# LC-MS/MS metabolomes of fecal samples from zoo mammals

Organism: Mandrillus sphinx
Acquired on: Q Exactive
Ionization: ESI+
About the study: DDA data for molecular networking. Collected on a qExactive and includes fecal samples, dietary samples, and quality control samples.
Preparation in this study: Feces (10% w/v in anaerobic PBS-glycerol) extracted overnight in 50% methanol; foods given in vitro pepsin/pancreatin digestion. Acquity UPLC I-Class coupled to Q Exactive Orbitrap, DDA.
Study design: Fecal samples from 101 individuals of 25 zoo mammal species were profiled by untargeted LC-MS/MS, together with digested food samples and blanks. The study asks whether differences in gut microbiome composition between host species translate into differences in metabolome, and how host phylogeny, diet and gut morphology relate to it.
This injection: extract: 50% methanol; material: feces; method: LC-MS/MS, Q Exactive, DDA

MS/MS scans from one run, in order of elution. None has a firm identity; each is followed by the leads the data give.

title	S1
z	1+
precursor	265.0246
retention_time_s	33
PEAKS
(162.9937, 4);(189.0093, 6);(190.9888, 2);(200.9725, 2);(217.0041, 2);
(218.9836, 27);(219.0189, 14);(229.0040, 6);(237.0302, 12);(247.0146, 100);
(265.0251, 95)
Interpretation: Neutral losses: H2O to 247.0146, CO to 237.0302, CH2O2 to 219.0189, C2H6O to 218.9836. Tentative formulas, best first: C12H10O5P+ (78% of fragment height). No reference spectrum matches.

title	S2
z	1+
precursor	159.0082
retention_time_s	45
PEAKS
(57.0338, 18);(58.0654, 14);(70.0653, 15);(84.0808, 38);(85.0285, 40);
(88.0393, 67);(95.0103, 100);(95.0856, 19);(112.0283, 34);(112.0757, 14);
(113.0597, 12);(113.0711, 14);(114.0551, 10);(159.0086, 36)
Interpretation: By mass alone: 85.0285 C4H5O2+. No confident formula. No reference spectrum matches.

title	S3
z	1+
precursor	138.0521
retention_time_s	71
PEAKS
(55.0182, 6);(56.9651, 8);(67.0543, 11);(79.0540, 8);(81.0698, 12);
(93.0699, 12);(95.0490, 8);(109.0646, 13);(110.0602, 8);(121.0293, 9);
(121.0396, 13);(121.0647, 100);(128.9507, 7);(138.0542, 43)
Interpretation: Ion formula C5H9NNaO2+; adduct and structure open. This ion alone may not settle the call.
